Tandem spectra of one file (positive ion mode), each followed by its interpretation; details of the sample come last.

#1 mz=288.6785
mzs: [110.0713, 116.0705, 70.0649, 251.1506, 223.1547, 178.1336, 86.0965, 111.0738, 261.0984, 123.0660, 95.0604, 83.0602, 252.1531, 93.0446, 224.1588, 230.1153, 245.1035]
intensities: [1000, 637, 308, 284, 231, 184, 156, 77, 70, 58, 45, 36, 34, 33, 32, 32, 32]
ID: Small ions: 86.0965 C5H12N+, 70.0649 C4H8N+. Often a marker: 86.0965 (leucine or isoleucine immonium), 70.0649 (proline immonium); isomers are possible. Observed at 4.4 min.

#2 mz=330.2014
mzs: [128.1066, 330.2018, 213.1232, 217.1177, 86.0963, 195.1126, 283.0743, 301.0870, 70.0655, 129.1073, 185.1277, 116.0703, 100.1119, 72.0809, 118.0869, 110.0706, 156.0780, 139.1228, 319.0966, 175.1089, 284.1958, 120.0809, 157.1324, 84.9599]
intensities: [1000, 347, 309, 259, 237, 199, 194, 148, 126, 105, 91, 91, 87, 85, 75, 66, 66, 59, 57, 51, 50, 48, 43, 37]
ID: Likely formula C15H27N3O5 ([M+H]+, ion C15H28N3O5+). Class: Carboxylic acids and derivatives. Confidence 0.82. Observed at 4.3 min.
Assigned peaks: m/z 330.2018 C15H28N3O5+ precursor; m/z 284.1958 C14H26N3O3+ (CH2O2 lost); m/z 217.1177 C9H17N2O4+; m/z 213.1232 C10H17N2O3+; m/z 195.1126 C10H15N2O2+; m/z 185.1277 C9H17N2O2+; m/z 157.1324 C8H17N2O+; m/z 139.1228 C8H15N2+; m/z 128.1066 C7H14NO+; m/z 120.0809 C8H10N+; m/z 118.0869 C5H12NO2+; m/z 116.0703 C5H10NO2+; m/z 110.0706 C5H8N3+; m/z 100.1119 C6H14N+; m/z 86.0963 C5H12N+; m/z 72.0809 C4H10N+; m/z 70.0655 C4H8N+

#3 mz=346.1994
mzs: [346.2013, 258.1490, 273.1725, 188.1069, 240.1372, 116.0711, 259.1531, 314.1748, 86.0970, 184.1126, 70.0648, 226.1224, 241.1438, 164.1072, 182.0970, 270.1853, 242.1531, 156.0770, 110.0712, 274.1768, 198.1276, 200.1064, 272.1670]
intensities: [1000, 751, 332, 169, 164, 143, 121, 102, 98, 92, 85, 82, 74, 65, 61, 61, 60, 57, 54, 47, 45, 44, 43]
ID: Ion formula probably C20H28NO4+. Confidence 0.75. Observed at 4.4 min.
Assigned peaks: m/z 346.2013 C20H28NO4+ precursor; m/z 314.1748 C19H24NO3+ (CH4O lost); m/z 273.1725 C17H23NO2+•; m/z 270.1853 C18H24NO+ (C2H4O3 lost); m/z 258.1490 C16H20NO2+ (C4H8O2 lost); m/z 242.1531 C16H20NO+; m/z 241.1438 C13H21O4+; m/z 240.1372 C16H18NO+; m/z 226.1224 C15H16NO+; m/z 200.1064 C13H14NO+; m/z 198.1276 C14H16N+; m/z 188.1069 C12H14NO+; m/z 184.1126 C13H14N+; m/z 182.0970 C13H12N+; m/z 164.1072 C10H14NO+; m/z 116.0711 C5H10NO2+; m/z 86.0970 C5H12N+; m/z 70.0648 C4H8N+

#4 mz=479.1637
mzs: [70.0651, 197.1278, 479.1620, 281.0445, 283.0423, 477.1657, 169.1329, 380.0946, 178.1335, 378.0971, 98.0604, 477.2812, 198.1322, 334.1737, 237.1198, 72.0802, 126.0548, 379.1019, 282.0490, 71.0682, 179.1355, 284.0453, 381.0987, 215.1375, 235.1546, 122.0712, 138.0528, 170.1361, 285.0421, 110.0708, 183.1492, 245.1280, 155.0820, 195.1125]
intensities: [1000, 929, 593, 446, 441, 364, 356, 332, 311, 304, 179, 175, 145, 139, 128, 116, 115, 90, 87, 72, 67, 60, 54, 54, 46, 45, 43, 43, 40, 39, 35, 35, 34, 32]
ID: Small ions: 169.1329 C9H17N2O+, 126.0548 C6H8NO2+, 98.0604 C5H8NO+, 72.0802 C4H10N+, 70.0651 C4H8N+. Often a marker: 70.0651 (proline immonium); isomers are possible. Observed at 4.3 min.

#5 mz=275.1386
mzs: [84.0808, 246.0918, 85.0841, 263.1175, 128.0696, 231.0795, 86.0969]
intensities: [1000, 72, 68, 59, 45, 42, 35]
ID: Ion formula probably C15H19N2O3+. Confidence 0.73. Observed at 4.2 min.
Assigned peaks: m/z 128.0696 C6H10NO2+; m/z 84.0808 C5H10N+

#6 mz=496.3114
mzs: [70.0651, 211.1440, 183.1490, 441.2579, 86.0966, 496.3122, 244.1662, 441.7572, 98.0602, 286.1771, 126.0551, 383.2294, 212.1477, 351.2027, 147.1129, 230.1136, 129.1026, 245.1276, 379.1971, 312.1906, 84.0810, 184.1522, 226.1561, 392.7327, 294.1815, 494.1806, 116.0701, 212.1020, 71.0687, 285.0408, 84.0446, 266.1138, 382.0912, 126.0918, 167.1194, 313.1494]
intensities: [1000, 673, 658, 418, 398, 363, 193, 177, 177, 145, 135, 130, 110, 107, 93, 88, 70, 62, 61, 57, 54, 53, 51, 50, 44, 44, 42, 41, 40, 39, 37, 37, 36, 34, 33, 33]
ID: Likely formula C24H41N5O6 ([M+H]+, ion C24H42N5O6+). Confidence 0.79. Observed at 4.3 min.
Assigned peaks: m/z 496.3122 C24H42N5O6+ precursor; m/z 441.2579 C20H35N5O6+•; m/z 383.2294 C18H31N4O5+; m/z 379.1971 C18H27N4O5+; m/z 351.2027 C17H27N4O4+; m/z 312.1906 C15H26N3O4+; m/z 294.1815 C15H24N3O3+; m/z 245.1276 C14H17N2O2+; m/z 244.1662 C11H22N3O3+; m/z 230.1136 C9H16N3O4+; m/z 212.1020 C9H14N3O3+; m/z 211.1440 C11H19N2O2+; m/z 183.1490 C10H19N2O+; m/z 147.1129 C6H15N2O2+; m/z 129.1026 C6H13N2O+; m/z 126.0551 C6H8NO2+; m/z 116.0701 C5H10NO2+; m/z 98.0602 C5H8NO+; m/z 86.0966 C5H12N+; m/z 84.0810 C5H10N+; m/z 70.0651 C4H8N+
Candidates for C24H41N5O6 [M+H]+, with the chance of each: CCC(C)C(N)C(=O)N1CCCC1C(=O)N1CCCC1C(=O)NC(CCCCNC(C)=O)C(=O)O (in silico), p=9%; CC(=O)NCCCCC(NC(=O)C1CCCN1C(=O)C1CCCN1C(=O)C(N)CC(C)C)C(=O)O (in silico), p=3%; none of these, p=88%

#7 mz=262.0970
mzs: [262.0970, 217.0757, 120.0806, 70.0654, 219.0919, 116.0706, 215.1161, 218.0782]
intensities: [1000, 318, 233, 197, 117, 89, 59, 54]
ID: Likely formula C16H11N3O ([M+H]+, ion C16H12N3O+). Observed at 4.4 min.

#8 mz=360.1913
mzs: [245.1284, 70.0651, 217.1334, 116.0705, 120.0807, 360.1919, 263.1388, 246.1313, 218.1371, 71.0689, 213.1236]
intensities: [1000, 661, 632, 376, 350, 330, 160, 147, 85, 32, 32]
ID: [M+H]+ of C19H25N3O4; probably Phe-Pro-Pro, NC(Cc1ccccc1)C(=O)N1CCCC1C(=O)N1CCCC1C(=O)O or a near isomer. Confidence 0.74. Observed at 4.4 min.
Assigned peaks: m/z 360.1919 C19H26N3O4+ precursor; m/z 263.1388 C14H19N2O3+ (C5H7NO lost); m/z 245.1284 C14H17N2O2+; m/z 217.1334 C13H17N2O+; m/z 120.0807 C8H10N+; m/z 116.0705 C5H10NO2+; m/z 70.0651 C4H8N+
Candidates for C19H25N3O4 [M+H]+, with the chance of each: Phe-Pro-Pro, NC(Cc1ccccc1)C(=O)N1CCCC1C(=O)N1CCCC1C(=O)O, p=74%; none of these, p=26%

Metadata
Organism or sample type: Burkholderia
MS platform: impact
Sample: strain: Burkholderia multivorans CF-1; time: 48 h; extract: solid-phase extraction; medium: LB
Title: Burkholderia trimethoprim LB
Keywords: Burkholderia, Trimethoprim
